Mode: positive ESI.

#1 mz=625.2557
strong (>30%): 121.0650 [C8H9O+] 201.0547 [C12H9O3+] 282.0887 [C17H14O4+•] 323.0918 [C19H15O5+] 460.1765 [C27H26NO6+] 488.1714 [C28H26NO7+]
medium (5-30%): 91.0544 [C7H7+] 93.0701 [C7H9+] 103.0543 [C8H7+] 164.0710 [C9H10NO2+] 237.0916 [C16H13O2+] 263.0704 [C17H11O3+] 265.0862 [C17H13O3+] 291.0653 [C18H11O4+] 297.1120 [C18H17O4+] 364.1186 [C21H18NO5+]
weak (<5%): 191.0708 [C11H11O3+] 235.0758 [C16H11O2+]
Best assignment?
Tentatively Cannabisin D, COc1cc(C2c3cc(O)c(OC)cc3C=C(C(=O)NCCc3ccc(O)cc3)C2C(=O)NCCc2ccc(O)cc2)ccc1O or a related isomer (C36H36N2O8, [M+H]+). Confidence 0.52. Retention time: 9.5 min.
Ranked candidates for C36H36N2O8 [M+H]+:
32% Cannabisin D, COc1cc(C2c3cc(O)c(OC)cc3C=C(C(=O)NCCc3ccc(O)cc3)C2C(=O)NCCc2ccc(O)cc2)ccc1O
8% COc1cc(C2c3cc(O)c(OC)cc3C(=CC(=O)NCCc3ccc(O)cc3)C2C(=O)NCCc2ccc(O)cc2)ccc1O
6% Grossamide or its isomer, COc1cc(C2Oc3c(OC)cc(C=CC(=O)NCCc4ccc(O)cc4)cc3C2C(=O)NCCc2ccc(O)cc2)ccc1O
3% Heliotropamide, COc1cc(C=C2C(=O)N(CCc3ccc(O)cc3)C(c3ccc(O)c(OC)c3)C2C(=O)NCCc2ccc(O)cc2)ccc1O
3% COc1cc(C=C(C(=O)NCCc2ccc(O)cc2)C(=Cc2ccc(O)c(OC)c2)C(=O)NCCc2ccc(O)cc2)ccc1O
48% not listed

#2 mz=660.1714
strong (>30%): 145.0611 [C5H9N2O3+]
medium (5-30%): 70.0292 [C3H4NO+] 76.0396 [C2H6NO2+] 179.0163 [C9H7O2S+] 194.0271 [C9H8NO2S+] 195.0114 [C9H7O3S+] 199.0715 [C8H11N2O4+] 207.0114 [C10H7O3S+] 211.0718 [C9H11N2O4+] 236.0383 [C11H10NO3S+] 264.0327 [C12H10NO4S+] 274.1035 [C10H16N3O6+] 393.0757 [C17H17N2O7S+]
weak (<5%): 99.0554 [C4H7N2O+] 130.0501 [C5H8NO3+] 153.0663 [C7H9N2O2+] 468.1066 660.1732 [precursor]
Annotation?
Likely formula C26H33N3O15S ([M+H]+, ion C26H34N3O15S+). Likely class: Carboxylic acids and derivatives. Confidence 0.88. Retention time: 9.4 min.

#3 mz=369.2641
strong (>30%): 79.0545 [C6H7+] 81.0701 [C6H9+] 83.0858 [C6H11+] 91.0543 [C7H7+] 93.0700 [C7H9+] 95.0857 [C7H11+] 105.0701 [C8H9+] 107.0856 [C8H11+] 109.1014 [C8H13+] 121.1013 [C9H13+] 145.0286 [C9H5O2+] 147.1170 [C11H15+] 151.1121 [C10H15O+] 177.0550 [C10H9O3+] 277.2161 [C18H29O2+ (loss of C3H8O3)] 369.2655 [precursor]
medium (5-30%): 119.0857 [C9H11+] 165.1276 [C11H17O+]
What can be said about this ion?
Ion formula probably C21H37O5+. Confidence 0.80. Retention time: 9.6 min.

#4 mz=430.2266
strong (>30%): 88.0395 [C3H6NO2+] 95.0857 [C7H11+] 122.0272 [C3H8NO2S+]
medium (5-30%): 79.0546 [C6H7+] 81.0702 [C6H9+] 91.0544 [C7H7+] 93.0701 [C7H9+] 95.0494 [C6H7O+] 105.0701 [C8H9+] 107.0857 [C8H11+] 109.1015 [C8H13+] 119.0858 [C9H11+] 121.1014 [C9H13+] 123.0807 [C8H11O+] 193.1225 [C12H17O2+] 273.1855 [C18H25O2+] 291.1956 [C18H27O3+] 412.2153 [C21H34NO5S+ (loss of H2O)]
Annotation?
Likely formula C21H35NO6S ([M+H]+, ion C21H36NO6S+). Confidence 0.84. Retention time: 9.4 min.

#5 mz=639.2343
strong (>30%): 145.0650 [C10H9O+] 162.0551 [C9H8NO2+] 265.0860 [C17H13O3+] 270.1125 [C16H16NO3+] 292.0727 [C18H12O4+•] 293.0805 [C18H13O4+] 307.0962 [C19H15O4+] 308.0674 [C18H12O5+•] 325.1072 [C19H17O5+] 351.0867 [C20H15O6+] 380.1134 [C21H18NO6+] 460.1761 [C27H26NO6+] 486.1553 [C28H24NO7+]
medium (5-30%): 107.0493 [C7H7O+] 201.0548 [C12H9O3+] 323.0915 [C19H15O5+] 335.0912 [C20H15O5+] 352.1187 [C20H18NO5+]
What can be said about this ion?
Likely formula C36H34N2O9 ([M+H]+, ion C36H35N2O9+). Confidence 0.80. Retention time: 9.2 min.
Ranked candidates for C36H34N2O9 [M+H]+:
15% COc1cc(C2Oc3c(OC)cc(C=CC(=O)NC=Cc4ccc(O)cc4)cc3C2C(=O)NCC(O)c2ccc(O)cc2)ccc1O (in silico)
85% not listed

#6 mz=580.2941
strong (>30%): 107.0492 [C7H7O+] 136.0759 [C8H10NO+] 162.0551 [C9H8NO2+] 247.0751 [C17H11O2+] 248.0789 263.0704 [C17H11O3+] 264.0738 265.0859 [C17H13O3+] 266.0892 275.0698 [C18H11O3+] 276.0737 291.0649 292.0684 320.0916 321.0953 [C14H18NaO7+] 401.1581 [C20H26NaO7+] 427.1370 580.2946 [precursor]
Best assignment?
Likely formula C25H43N5O9 ([M+Na]+, ion C25H43N5NaO9+). Likely class: Polypeptides. A better scan would help confirm this. Confidence 0.88. Retention time: 9.2 min.

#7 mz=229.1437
strong (>30%): 109.1014 [C8H13+] 229.1441 [precursor]
medium (5-30%): 81.0702 [C6H9+] 83.0858 [C6H11+] 91.0544 [C7H7+] 93.0700 [C7H9+] 95.0857 [C7H11+] 109.0286 [C6H5O2+] 119.0857 [C9H11+] 137.0964 [C9H13O+ (loss of C3H8O3)] 155.1068 [C9H15O2+ (loss of C3H6O2)] 173.0965 173.1176 [C9H17O3+ (loss of C3H4O)] 173.1328 186.1042 187.1120 201.1276
weak (<5%): 111.0806 [C7H11O+]
What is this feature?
Likely formula C12H20O4 ([M+H]+, ion C12H21O4+). Confidence 0.85. Retention time: 9.6 min.

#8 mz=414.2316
strong (>30%): 97.1014 [C7H13+] 107.0857 [C8H11+] 122.0273 [C3H8NO2S+] 125.0964 [C8H13O+] 189.1125 [C9H17O4+] 275.2007 [C18H27O2+]
medium (5-30%): 76.0219 [C2H6NS+] 79.0546 [C6H7+] 81.0701 [C6H9+] 83.0858 [C6H11+] 91.0545 [C7H7+] 93.0701 [C7H9+] 105.0702 [C8H9+] 135.0808 [C9H11O+] 153.0914 [C9H13O2+] 171.1021 [C9H15O3+] 228.1060 [C11H18NO2S+] 414.2310 [precursor]
What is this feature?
Likely formula C21H35NO5S ([M+H]+, ion C21H36NO5S+). Confidence 0.80. Retention time: 9.4 min.
Ranked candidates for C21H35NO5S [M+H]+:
17% CCC=CCC=CC(CC(=O)CCCCCCCC(=O)O)SCC(N)C(=O)O (in silico)
83% not listed

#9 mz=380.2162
strong (>30%): 267.1318 [C11H20N2NaO4+] 380.2167 [precursor]
medium (5-30%): 154.0478 [C5H9NNaO3+] 221.1268 [C10H18N2NaO2+]
weak (<5%): 151.9839 154.0838 [C6H13NNaO2+] 249.1212
Annotation?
Likely formula C17H31N3O5 ([M+Na]+, ion C17H31N3NaO5+). Confidence 0.82. Retention time: 9.4 min.

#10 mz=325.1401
strong (>30%): 208.0973 [C11H14NO3+]
medium (5-30%): 85.0287 [C4H5O2+] 163.0394 [C9H7O3+] 190.0867 [C11H12NO2+] 308.3312
weak (<5%): 81.0337 81.0702 93.0701 95.0493 95.0858 [C7H11+] 107.0857 109.0651 109.1013 121.0651 127.0388 135.0807 153.0426 182.1183 [C10H16NO2+]
Best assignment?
Ion formula probably C15H21N2O6+. Confidence 0.53. Retention time: 9.4 min.

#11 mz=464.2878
strong (>30%): 136.0620 [C5H6N5+]
medium (5-30%): 139.1119 [C9H15O+] 152.0570 [C5H6N5O+] 173.1176 [C9H17O3+] 464.2875 [precursor]
weak (<5%): 71.0860 81.0702 83.0494 93.0701 95.0856 99.0805 109.1013 137.0460 151.1120 155.1070 293.2110 [C18H29O3+] 311.2217 446.2799
What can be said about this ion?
Likely formula C23H37N5O5 ([M+H]+, ion C23H38N5O5+). Confidence 0.72. Retention time: 9.4 min.

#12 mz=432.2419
strong (>30%): 88.0395 [C3H6NO2+] 125.0963 [C8H13O+]
medium (5-30%): 79.0546 [C6H7+] 81.0702 [C6H9+] 93.0701 [C7H9+] 95.0856 [C7H11+] 97.1013 [C7H13+] 107.0857 [C8H11+] 109.1013 [C8H13+] 122.0272 [C3H8NO2S+] 137.0964 [C9H13O+] 139.1120 [C9H15O+] 151.1118 [C10H15O+] 173.1175 [C9H17O3+] 275.2007 [C18H27O2+] 293.2110 [C18H29O3+] 414.2310 [C21H36NO5S+ (loss of H2O)] 432.2458 [precursor]
Best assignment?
Ion formula probably C21H38NO6S+. Confidence 0.74. Retention time: 9.5 min.

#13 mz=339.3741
strong (>30%): 72.0812 [C4H10N+] 322.3471 [C22H44N+ (loss of NH3)]
medium (5-30%): 147.0443 339.3741 [precursor]
weak (<5%): 79.0546 81.0339 81.0702 83.0857 84.0810 86.0967 91.0543 93.0700 95.0856 119.0496 121.1013 145.0282 177.0548 222.1129
Annotation?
Tentatively N'-[(Z)-octadec-9-enyl]butane-1,4-diamine, CCCCCCCCC=CCCCCCCCCNCCCCN or a related isomer (C22H46N2, [M+H]+). Likely class: Organonitrogen compounds. Confidence 0.68. Retention time: 9.4 min.
Ranked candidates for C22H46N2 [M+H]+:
68% N'-[(Z)-octadec-9-enyl]butane-1,4-diamine, CCCCCCCCC=CCCCCCCCCNCCCCN
32% not listed

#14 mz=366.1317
strong (>30%): 366.1319 [precursor]
weak (<5%): 79.0547 [C6H7+] 81.0702 [C6H9+] 84.0445 [C4H6NO+] 84.0809 [C5H10N+] 86.0965 [C5H12N+] 91.0543 [C7H7+] 93.0699 [C7H9+] 95.0857 [C7H11+] 98.0968 [C6H12N+] 105.0703 [C8H9+] 109.1012 [C8H13+] 120.0808 [C8H10N+] 123.0804 [C8H11O+] 123.1174 [C9H15+] 136.0756 [C8H10NO+] 147.0443 [C9H7O2+] 180.0642 [C7H11NNaO3+]
Annotation?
Tentatively n-feruloyl-3-methoxytyramine, COc1cc(C=CC(=O)NCCc2ccc(O)c(OC)c2)ccc1O (C19H21NO5, [M+Na]+). Likely class: Cinnamic acids and derivatives. Another ion of the same compound would help confirm this. Confidence 0.65. Retention time: 9.4 min.

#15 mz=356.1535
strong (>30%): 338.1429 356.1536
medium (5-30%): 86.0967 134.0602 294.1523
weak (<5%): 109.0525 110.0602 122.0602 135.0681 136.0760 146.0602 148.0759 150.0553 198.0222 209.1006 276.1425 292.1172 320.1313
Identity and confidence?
Precursor loses H2O to 338.1429. Candidate ion formulas, none certain: C17H26NO5S+, score 0.78. Top candidate: [M+H]+ of C17H25NO5S. Under C17H26NO5S+: assigned ions: 338.1429 C17H24NO4S+, 320.1313 C17H22NO3S+, 294.1523 C16H24NO2S+, 292.1172 C15H18NO5+, 209.1006 C12H17OS+, 198.0222 C8H8NO3S+, 150.0553 C8H8NO2+, 146.0602 C9H8NO+, 136.0760 C8H10NO+, 134.0602 C8H8NO+, 122.0602 C7H8NO+, 86.0967 C5H12N+. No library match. Retention time: 9.2 min.

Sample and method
Organism: Solanum lycopersicum
Acquired on: Q Exactive
Run details: material: Mesocarp; method: Scherzo column, positive ESI, Q Exactive; extract: methanol-water (1:1)
Dataset: Tomato Endophyte Positive Mode
Repository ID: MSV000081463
